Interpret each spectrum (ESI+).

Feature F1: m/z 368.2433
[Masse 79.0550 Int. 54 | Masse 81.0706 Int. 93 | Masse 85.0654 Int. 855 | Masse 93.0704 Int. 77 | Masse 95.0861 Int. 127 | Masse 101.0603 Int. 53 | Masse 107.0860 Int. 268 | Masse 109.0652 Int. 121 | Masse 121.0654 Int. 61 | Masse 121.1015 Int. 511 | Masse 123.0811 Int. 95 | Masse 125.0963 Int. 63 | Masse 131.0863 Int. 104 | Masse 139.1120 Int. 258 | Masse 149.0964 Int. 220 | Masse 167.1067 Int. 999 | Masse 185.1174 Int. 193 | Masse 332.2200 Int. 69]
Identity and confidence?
C20H34NO5+; most likely C20H30O5 as [M+NH4]+. No structure assigned. tR 479 s.
Fragment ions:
185.1174 C10H17O3+
167.1067 C10H15O2+
149.0964 C10H13O+
139.1120 C9H15O+
131.0863 C10H11+
125.0963 C8H13O+
123.0811 C8H11O+
121.1015 C9H13+
121.0654 C8H9O+
109.0652 C7H9O+
107.0860 C8H11+
101.0603 C5H9O2+
95.0861 C7H11+
93.0704 C7H9+
85.0654 C5H9O+
81.0706 C6H9+
79.0550 C6H7+

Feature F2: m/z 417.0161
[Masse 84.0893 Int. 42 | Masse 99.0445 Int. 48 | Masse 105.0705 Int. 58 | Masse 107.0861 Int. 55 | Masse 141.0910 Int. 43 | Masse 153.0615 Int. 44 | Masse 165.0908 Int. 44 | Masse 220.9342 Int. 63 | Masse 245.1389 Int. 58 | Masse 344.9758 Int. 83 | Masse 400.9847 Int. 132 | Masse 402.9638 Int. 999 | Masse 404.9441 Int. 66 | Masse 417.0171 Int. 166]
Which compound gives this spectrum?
Reads as inorganic or metal-containing ion. tR 527 s.

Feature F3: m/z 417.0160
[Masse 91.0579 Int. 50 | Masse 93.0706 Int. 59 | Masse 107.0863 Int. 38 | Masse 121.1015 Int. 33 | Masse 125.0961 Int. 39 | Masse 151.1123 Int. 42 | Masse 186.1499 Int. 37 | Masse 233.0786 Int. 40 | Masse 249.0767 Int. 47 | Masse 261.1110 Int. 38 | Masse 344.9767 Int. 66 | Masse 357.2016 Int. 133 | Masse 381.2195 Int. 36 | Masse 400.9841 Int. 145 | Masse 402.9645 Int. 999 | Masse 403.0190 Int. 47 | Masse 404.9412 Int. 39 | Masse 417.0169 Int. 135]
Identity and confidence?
Reads as inorganic or metal-containing ion. tR 548 s.

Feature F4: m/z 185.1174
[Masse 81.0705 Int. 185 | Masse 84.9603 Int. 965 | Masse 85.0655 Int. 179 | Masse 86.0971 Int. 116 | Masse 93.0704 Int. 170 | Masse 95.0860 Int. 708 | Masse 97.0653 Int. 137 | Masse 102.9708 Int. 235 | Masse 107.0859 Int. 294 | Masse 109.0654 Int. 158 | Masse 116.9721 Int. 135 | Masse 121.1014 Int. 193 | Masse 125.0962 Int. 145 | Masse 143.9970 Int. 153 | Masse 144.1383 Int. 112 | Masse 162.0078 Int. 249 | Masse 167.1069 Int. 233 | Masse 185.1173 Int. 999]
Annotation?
Losses from the precursor: H2O to 167.1069, C2H4O2 to 125.0962, CH2O2 + H2O to 121.1014. Low-mass fragments fit 125.0962 C8H13O+, 121.1014 C9H13+, 109.0654 C7H9O+, 107.0859 C8H11+, 97.0653 C6H9O+, 95.0860 C7H11+, 93.0704 C7H9+, 85.0655 C5H9O+, 81.0705 C6H9+. No confident formula. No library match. tR 399 s.

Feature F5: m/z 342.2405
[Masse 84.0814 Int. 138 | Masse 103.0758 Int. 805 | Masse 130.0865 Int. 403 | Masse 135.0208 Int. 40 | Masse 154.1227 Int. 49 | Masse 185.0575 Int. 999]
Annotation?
Low-mass fragments fit 130.0865 C6H12NO2+, 103.0758 C5H11O2+, 84.0814 C5H10N+. No confident formula. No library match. tR 551 s.

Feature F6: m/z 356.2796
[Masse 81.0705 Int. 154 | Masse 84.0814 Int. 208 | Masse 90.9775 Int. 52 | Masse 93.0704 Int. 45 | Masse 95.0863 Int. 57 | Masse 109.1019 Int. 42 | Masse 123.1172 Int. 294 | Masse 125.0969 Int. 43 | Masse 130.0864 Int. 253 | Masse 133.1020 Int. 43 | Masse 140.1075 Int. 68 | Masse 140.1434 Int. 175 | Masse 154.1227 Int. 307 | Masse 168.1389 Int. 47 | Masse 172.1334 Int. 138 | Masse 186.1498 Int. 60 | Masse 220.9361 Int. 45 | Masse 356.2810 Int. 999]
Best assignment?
Ion formula C20H38NO4+; adduct and structure open. Class: Fatty Acyls. A better scan would help confirm this. tR 446 s.
Fragment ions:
356.2810 C20H38NO4+ (precursor)
186.1498 C10H20NO2+
172.1334 C9H18NO2+
168.1389 C10H18NO+
154.1227 C9H16NO+
140.1434 C9H18N+
140.1075 C8H14NO+
133.1020 C10H13+
130.0864 C6H12NO2+
125.0969 C8H13O+
123.1172 C9H15+
109.1019 C8H13+
95.0863 C7H11+
93.0704 C7H9+
84.0814 C5H10N+
81.0705 C6H9+

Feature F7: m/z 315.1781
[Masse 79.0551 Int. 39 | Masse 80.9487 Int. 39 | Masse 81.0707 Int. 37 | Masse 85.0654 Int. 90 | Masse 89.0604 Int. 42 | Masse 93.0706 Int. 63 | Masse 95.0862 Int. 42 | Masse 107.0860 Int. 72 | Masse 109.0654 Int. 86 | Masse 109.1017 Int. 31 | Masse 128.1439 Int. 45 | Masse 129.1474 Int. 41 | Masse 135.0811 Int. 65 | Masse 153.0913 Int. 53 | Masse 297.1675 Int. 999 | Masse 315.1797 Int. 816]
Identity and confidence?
Ion formula probably C14H28NaO6+. tR 449 s.
Fragment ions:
315.1797 C14H28NaO6+ (precursor)
297.1675 C14H26NaO5+
153.0913 C9H13O2+
135.0811 C9H11O+
109.0654 C7H9O+
107.0860 C8H11+
95.0862 C7H11+
93.0706 C7H9+
89.0604 C4H9O2+
85.0654 C5H9O+
Candidates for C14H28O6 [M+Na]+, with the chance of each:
OC1(O)CCCCCCCCCCCC(O)(O)C1(O)O (in silico), p=10%
COCC1(C)OC(C)(COC)C(C)(O)C(C)(O)C1(C)O, p=5%
something else, p=85%

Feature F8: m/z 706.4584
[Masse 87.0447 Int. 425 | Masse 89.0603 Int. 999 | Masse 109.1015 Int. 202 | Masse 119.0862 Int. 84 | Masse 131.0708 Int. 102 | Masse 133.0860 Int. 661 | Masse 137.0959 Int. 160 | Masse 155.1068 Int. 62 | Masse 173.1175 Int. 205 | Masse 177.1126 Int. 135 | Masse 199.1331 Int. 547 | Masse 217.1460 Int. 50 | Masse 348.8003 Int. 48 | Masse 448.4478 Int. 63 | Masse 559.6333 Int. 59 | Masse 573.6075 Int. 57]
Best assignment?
Low-mass fragments fit 131.0708 C6H11O3+, 119.0862 C9H11+, 109.1015 C8H13+, 89.0603 C4H9O2+, 87.0447 C4H7O2+. Often a marker: 89.0603 (polyethylene glycol unit); isomers are possible. No confident formula. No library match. tR 416 s.

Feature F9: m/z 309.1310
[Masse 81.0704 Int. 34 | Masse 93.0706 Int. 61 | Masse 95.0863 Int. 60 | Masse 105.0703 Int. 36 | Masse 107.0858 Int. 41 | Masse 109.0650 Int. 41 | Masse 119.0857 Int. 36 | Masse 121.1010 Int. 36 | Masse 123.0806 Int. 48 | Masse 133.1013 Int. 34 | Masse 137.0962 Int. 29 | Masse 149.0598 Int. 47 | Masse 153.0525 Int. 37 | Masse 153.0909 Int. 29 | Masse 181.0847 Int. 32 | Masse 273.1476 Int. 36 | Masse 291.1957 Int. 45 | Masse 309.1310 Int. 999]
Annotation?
Ion formula probably C14H22NaO6+. tR 502 s.
Fragment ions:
309.1310 C14H22NaO6+ (precursor)
181.0847 C8H14NaO3+
153.0909 C9H13O2+
153.0525 C6H10NaO3+
149.0598 C9H9O2+
137.0962 C9H13O+
133.1013 C10H13+
123.0806 C8H11O+
121.1010 C9H13+
119.0857 C9H11+
109.0650 C7H9O+
107.0858 C8H11+
105.0703 C8H9+
95.0863 C7H11+
93.0706 C7H9+
81.0704 C6H9+

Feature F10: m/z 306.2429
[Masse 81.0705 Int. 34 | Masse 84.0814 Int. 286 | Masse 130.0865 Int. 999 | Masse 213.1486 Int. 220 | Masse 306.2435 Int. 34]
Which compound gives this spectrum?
Ion formula probably C19H32NO2+. tR 511 s.
Fragment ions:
306.2435 C19H32NO2+ (precursor)
130.0865 C6H12NO2+
84.0814 C5H10N+

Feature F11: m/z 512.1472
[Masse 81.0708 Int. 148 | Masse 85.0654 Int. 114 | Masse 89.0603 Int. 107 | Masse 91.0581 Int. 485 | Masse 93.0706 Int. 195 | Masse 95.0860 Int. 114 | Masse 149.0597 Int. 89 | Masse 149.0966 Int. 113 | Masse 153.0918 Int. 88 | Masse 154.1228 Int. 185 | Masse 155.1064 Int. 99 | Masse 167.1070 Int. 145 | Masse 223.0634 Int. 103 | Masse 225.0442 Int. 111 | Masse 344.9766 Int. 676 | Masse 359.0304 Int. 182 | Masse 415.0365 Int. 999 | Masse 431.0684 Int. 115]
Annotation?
Low-mass fragments fit 153.0918 C9H13O2+, 149.0966 C10H13O+, 95.0860 C7H11+, 93.0706 C7H9+, 89.0603 C4H9O2+, 85.0654 C5H9O+. No confident formula. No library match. tR 563 s.

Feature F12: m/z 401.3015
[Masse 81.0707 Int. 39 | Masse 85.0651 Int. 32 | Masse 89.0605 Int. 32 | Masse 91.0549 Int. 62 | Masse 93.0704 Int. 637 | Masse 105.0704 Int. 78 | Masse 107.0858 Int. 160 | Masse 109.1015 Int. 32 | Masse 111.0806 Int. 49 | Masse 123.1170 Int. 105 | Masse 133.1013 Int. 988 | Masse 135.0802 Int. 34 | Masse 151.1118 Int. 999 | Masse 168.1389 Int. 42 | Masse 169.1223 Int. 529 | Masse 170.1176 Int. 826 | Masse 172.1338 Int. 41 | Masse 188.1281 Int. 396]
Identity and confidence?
Formula candidates: C21H41N2O5+ 0.65. If right, neutral C21H40N2O5, [M+H]+. If C21H41N2O5+: peaks explained: 188.1281 C9H18NO3+, 172.1338 C9H18NO2+, 170.1176 C9H16NO2+, 169.1223 C10H17O2+, 168.1389 C10H18NO+, 151.1118 C10H15O+, 133.1013 C10H13+, 123.1170 C9H15+, 111.0806 C7H11O+, 107.0858 C8H11+, 105.0704 C8H9+, 93.0704 C7H9+, 91.0549 C7H7+. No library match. tR 391 s.

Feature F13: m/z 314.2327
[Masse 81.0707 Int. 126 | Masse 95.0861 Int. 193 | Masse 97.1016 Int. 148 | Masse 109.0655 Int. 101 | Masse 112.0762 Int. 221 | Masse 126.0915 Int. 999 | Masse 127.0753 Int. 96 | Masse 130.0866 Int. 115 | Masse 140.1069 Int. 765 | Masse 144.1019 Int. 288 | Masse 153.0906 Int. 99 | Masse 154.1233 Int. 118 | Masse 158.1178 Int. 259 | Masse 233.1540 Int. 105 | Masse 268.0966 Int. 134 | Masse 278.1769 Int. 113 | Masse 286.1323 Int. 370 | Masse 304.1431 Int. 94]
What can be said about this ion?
Ion formula probably C17H32NO4+. tR 386 s.
Fragment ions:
233.1540 C15H21O2+
158.1178 C8H16NO2+
154.1233 C9H16NO+
153.0906 C9H13O2+
144.1019 C7H14NO2+
140.1069 C8H14NO+
130.0866 C6H12NO2+
127.0753 C7H11O2+
126.0915 C7H12NO+
112.0762 C6H10NO+
109.0655 C7H9O+
97.1016 C7H13+
95.0861 C7H11+
81.0707 C6H9+

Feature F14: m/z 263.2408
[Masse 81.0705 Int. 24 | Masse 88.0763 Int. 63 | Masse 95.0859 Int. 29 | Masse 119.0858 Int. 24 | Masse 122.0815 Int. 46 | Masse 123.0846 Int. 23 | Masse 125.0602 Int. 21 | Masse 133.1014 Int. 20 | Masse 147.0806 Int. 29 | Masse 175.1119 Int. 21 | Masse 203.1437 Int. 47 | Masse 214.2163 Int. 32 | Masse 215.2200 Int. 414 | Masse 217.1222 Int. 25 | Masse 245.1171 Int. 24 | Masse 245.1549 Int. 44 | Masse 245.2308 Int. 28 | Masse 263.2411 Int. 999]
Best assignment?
Ion formula probably C14H32NO3+. What was isolated is the M+1 isotope of that ion. tR 441 s.

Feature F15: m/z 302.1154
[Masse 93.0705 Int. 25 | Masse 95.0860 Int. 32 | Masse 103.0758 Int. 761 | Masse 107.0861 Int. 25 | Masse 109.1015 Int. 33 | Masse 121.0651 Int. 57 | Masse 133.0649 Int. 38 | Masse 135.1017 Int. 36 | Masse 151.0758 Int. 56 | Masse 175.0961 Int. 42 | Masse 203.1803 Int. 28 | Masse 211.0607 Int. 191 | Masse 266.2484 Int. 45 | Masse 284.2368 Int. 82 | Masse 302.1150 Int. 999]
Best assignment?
Ion formula probably C14H21ClNO4+. Class: Phenol ethers. tR 495 s.
Fragment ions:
302.1150 C14H21ClNO4+ (precursor)
151.0758 C9H11O2+
135.1017 C6H15O3+
133.0649 C9H9O+
121.0651 C8H9O+
109.1015 C8H13+
103.0758 C5H11O2+
95.0860 C7H11+
Candidates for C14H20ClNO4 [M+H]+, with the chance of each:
3-chloro-3-[4-(3-ethoxy-2-hydroxypropoxy)phenyl]propanamide, CCOCC(O)COc1ccc(C(Cl)CC(N)=O)cc1, p=38%
something else, p=62%

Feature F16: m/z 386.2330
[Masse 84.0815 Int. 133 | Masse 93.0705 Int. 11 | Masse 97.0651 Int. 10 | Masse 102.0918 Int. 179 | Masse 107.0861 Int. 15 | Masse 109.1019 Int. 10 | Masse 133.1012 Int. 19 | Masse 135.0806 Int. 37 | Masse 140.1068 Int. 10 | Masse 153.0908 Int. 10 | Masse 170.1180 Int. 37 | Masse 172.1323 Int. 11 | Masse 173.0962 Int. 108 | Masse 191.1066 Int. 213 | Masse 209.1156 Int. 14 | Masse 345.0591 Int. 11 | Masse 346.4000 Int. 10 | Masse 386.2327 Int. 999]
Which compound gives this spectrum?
Ion formula probably C23H32NO4+. tR 410 s.
Fragment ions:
386.2327 C23H32NO4+ (precursor)
191.1066 C12H15O2+
173.0962 C12H13O+
170.1180 C9H16NO2+
153.0908 C9H13O2+
140.1068 C8H14NO+
135.0806 C9H11O+
133.1012 C10H13+
109.1019 C8H13+
107.0861 C8H11+
102.0918 C5H12NO+
97.0651 C6H9O+
93.0705 C7H9+
84.0815 C5H10N+
Candidates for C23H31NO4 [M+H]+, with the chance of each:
CN(C)CC(O)COc1ccc(C(C)(C)c2ccc(OCC3CO3)cc2)cc1, p=17%
something else, p=83%

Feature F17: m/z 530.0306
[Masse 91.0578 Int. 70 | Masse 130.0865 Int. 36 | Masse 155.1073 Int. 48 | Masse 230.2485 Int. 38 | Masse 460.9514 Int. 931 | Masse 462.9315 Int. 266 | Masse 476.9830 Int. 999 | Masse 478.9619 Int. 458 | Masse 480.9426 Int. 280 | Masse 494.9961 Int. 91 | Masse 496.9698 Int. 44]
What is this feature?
Reads as inorganic or metal-containing ion. tR 558 s.

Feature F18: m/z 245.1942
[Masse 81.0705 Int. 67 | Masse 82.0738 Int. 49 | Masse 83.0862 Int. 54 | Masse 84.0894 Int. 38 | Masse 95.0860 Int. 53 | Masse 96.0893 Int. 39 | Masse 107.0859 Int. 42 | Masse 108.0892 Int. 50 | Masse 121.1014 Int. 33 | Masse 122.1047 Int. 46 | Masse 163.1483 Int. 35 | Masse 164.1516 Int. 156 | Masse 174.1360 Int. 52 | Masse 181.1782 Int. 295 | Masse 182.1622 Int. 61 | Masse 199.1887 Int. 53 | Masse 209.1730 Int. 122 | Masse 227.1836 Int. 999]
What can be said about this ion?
Ion formula C13H26NO3+; adduct and structure open. What was isolated is the M+1 isotope of that ion. tR 427 s.

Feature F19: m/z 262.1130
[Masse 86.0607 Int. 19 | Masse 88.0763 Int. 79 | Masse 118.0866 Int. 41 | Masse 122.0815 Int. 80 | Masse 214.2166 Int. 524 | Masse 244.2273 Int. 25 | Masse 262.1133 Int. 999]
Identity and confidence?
Low-mass fragments fit 122.0815 C4H12NO3+, 118.0866 C5H12NO2+, 88.0763 C4H10NO+. No confident formula. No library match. tR 437 s.

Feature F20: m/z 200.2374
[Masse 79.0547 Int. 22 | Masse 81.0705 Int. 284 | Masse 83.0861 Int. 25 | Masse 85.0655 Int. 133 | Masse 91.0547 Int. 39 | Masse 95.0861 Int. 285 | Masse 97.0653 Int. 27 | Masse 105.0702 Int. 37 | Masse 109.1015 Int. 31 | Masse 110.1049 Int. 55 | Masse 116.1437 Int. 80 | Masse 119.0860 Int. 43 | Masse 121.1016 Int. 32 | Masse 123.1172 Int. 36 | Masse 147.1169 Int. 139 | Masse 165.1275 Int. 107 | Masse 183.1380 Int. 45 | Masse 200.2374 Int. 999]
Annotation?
Ion formula probably C13H30N+. tR 450 s.

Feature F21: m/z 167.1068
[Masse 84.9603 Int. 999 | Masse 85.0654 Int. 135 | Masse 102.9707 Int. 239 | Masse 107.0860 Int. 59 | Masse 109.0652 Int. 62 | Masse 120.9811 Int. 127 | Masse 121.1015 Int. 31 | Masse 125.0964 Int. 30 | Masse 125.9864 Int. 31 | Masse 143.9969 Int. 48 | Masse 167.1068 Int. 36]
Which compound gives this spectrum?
C10H15O2+; most likely C10H14O2 as [M+H]+. No structure assigned. Some main peaks are unassigned, so the spectrum may be mixed. tR 480 s.

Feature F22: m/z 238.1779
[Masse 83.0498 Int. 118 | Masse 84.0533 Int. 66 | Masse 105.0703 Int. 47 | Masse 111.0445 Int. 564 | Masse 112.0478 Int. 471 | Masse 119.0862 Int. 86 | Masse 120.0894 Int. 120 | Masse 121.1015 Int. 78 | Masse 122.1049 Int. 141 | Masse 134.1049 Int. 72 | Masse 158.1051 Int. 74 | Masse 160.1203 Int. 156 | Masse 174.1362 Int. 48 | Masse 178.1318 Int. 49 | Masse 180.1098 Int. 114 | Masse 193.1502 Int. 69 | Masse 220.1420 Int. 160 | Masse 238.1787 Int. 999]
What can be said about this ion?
Ion formula C12H25NNaO2+; adduct and structure open. This ion alone may not settle the call. tR 404 s.

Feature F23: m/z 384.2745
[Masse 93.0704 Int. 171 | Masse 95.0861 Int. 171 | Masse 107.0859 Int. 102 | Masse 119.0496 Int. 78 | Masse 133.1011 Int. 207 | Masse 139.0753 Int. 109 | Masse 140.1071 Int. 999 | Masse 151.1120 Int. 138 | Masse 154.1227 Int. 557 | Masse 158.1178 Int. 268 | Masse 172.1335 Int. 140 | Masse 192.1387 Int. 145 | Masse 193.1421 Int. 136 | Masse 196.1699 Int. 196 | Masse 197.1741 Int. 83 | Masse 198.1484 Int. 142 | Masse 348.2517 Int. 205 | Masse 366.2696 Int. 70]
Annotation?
C21H38NO5+; most likely C21H37NO5 as [M+H]+. No structure assigned. tR 473 s.
Fragment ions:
196.1699 C12H22NO+
192.1387 C12H18NO+
172.1335 C9H18NO2+
158.1178 C8H16NO2+
154.1227 C9H16NO+
151.1120 C10H15O+
140.1071 C8H14NO+
139.0753 C8H11O2+
133.1011 C10H13+
119.0496 C8H7O+
107.0859 C8H11+
95.0861 C7H11+
93.0704 C7H9+

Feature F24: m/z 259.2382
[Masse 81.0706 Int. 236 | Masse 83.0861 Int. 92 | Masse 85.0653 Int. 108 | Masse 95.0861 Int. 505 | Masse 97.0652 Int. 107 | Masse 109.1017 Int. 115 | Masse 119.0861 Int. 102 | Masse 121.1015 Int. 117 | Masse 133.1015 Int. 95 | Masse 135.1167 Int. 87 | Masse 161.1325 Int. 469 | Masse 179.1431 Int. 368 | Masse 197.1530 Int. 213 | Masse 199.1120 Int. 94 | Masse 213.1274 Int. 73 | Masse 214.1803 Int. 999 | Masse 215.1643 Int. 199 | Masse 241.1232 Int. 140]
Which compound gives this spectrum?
Losses from the precursor: C2H7N to 214.1803. Low-mass fragments fit 109.1017 C8H13+, 85.0653 C5H9O+, 83.0861 C6H11+. Formula candidates: C14H31N2O2+ 0.17. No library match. tR 423 s.

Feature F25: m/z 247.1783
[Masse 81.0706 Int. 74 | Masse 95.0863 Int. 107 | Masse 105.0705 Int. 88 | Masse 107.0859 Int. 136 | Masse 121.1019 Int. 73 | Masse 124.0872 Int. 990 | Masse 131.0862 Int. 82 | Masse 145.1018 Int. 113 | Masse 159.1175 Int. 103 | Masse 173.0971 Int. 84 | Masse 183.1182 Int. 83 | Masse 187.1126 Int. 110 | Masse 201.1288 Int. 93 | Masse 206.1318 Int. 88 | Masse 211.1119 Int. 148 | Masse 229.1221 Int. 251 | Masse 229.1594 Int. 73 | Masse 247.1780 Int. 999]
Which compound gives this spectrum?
Tentatively Dicyclohexylurea, O=C(NC1CCCCC1)NC1CCCCC1 or a related isomer (C13H24N2O, [M+Na]+). This ion alone may not settle the call. tR 494 s.
Fragment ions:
247.1780 C13H24N2NaO+ (precursor)
159.1175 C12H15+
145.1018 C11H13+
131.0862 C10H11+
121.1019 C9H13+
107.0859 C8H11+
105.0705 C8H9+
95.0863 C7H11+
81.0706 C6H9+

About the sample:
Instrument: Q Exactive
Run type: blank
Study: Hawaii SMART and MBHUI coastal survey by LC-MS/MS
Tags: DOM, Hawaii, Non-targeted LC-MS/MS
Repository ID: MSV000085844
